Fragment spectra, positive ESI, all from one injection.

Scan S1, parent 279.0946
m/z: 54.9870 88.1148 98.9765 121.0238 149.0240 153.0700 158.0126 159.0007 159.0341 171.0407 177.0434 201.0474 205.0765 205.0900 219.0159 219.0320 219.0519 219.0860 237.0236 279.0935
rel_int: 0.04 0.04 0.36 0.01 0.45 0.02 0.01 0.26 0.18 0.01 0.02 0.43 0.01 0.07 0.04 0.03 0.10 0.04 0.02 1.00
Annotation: The ion is C18H16OP+. tR 6.9 min.

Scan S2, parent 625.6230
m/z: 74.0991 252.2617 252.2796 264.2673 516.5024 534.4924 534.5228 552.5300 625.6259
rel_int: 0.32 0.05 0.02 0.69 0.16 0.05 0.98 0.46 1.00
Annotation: Tentative formulas, best first: C39H81N2O3+ 0.14. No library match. tR 7.1 min.

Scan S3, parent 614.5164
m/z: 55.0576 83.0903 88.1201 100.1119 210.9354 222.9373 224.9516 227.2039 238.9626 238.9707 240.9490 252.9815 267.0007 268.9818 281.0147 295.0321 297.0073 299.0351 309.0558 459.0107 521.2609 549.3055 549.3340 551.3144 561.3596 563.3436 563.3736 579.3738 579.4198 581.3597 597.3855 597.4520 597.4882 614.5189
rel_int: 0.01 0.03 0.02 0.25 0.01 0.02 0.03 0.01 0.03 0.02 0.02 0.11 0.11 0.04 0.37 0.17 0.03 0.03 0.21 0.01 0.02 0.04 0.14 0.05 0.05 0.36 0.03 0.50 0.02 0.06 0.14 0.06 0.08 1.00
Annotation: Losses from the precursor: NH3 to 597.4882. By mass alone: 100.1119 C6H14N+. No confident formula. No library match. tR 7.3 min.

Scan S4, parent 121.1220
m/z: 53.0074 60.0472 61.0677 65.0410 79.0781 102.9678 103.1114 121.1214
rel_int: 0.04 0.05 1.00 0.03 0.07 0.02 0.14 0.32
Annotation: Ion formula probably C6H17O2+. Much of the strong signal is not assigned to this ion. tR 7.4 min.

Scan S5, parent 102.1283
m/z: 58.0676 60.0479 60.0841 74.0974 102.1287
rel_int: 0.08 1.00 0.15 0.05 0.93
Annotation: Ion formula probably C6H16N+. tR 7.4 min.

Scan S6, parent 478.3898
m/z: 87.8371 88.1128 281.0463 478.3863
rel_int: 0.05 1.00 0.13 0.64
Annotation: Ion formula probably C29H52NO4+. Likely class: Steroids and steroid derivatives. tR 7.4 min.
Peak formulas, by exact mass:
88.1128: C5H14N+
478.3863: C29H52NO4+ (precursor)

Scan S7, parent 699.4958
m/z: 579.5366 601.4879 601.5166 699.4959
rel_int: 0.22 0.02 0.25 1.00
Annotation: Ion C37H73NaO8P+, likely [M+Na]+ of C37H73O8P; structure open. Likely class: Glycerophospholipids. This scan alone may not settle the call. tR 7.7 min.
Peak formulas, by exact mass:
579.5366: C35H72NaO4+
601.4879: C33H71NaO5P+ (loss of C4H2O3)
601.5166: C37H70NaO4+ (loss of H3PO4)
699.4959: C37H73NaO8P+ (precursor)

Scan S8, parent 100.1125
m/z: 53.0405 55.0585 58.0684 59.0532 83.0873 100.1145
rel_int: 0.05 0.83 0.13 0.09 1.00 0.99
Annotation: Losses from the precursor: NH3 to 83.0873. By mass alone: 83.0873 C6H11+. No confident formula. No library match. tR 7.7 min.

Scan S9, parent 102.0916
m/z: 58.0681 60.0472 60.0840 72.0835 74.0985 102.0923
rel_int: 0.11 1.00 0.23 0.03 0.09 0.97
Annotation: Ion formula probably C5H12NO+. tR 7.8 min.

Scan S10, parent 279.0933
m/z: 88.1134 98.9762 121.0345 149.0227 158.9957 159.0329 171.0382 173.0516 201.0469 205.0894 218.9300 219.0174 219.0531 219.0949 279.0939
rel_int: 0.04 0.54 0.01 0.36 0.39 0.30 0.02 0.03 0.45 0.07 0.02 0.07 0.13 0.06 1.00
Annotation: The ion is C18H16OP+. Much of the strong signal is not assigned to this ion. tR 7.9 min.

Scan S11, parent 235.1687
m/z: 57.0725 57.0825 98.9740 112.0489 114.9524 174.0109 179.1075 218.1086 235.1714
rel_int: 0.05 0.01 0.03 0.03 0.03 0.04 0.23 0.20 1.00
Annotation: [M+H]+ of C15H22O2; a weak lead is 3,5-Ditert-butyl-4-hydroxybenzaldehyde, CC(C)(C)c1cc(C=O)cc(C(C)(C)C)c1O or something close to it. tR 8.0 min.

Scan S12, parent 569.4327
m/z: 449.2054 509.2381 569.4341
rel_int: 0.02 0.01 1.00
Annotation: The ion is C35H62KO3+. This ion alone may not settle the call. tR 8.2 min.

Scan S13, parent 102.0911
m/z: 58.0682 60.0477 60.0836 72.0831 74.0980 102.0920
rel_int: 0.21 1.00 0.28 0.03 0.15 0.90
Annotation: Ion formula probably C5H12NO+. tR 8.5 min.

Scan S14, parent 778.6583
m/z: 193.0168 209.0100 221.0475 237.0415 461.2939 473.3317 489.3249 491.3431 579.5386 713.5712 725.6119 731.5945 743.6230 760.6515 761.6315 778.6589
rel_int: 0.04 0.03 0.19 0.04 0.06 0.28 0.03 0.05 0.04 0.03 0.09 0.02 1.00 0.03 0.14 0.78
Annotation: Losses from the precursor: NH3 to 761.6315, H2O + NH3 to 743.6230. No confident formula. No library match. tR 8.7 min.

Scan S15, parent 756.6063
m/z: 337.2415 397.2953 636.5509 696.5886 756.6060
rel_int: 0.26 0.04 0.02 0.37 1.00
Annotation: Losses from the precursor: C2H4O2 to 696.5886. Tentative formulas, best first: C47H82NO6+ 0.09. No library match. tR 9.2 min.

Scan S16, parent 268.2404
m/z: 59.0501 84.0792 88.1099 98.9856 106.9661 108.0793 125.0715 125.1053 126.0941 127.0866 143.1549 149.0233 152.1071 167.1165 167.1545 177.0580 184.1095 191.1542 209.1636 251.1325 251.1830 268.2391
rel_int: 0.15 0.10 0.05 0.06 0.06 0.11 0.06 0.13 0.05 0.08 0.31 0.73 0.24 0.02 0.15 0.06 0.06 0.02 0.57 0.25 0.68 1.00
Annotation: By mass alone: 143.1549 C8H19N2+, 59.0501 C3H7O+. No confident formula. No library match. tR 9.5 min.

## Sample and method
Sample: method: positive ion mode; run type: standard; material: lipid standards
Title: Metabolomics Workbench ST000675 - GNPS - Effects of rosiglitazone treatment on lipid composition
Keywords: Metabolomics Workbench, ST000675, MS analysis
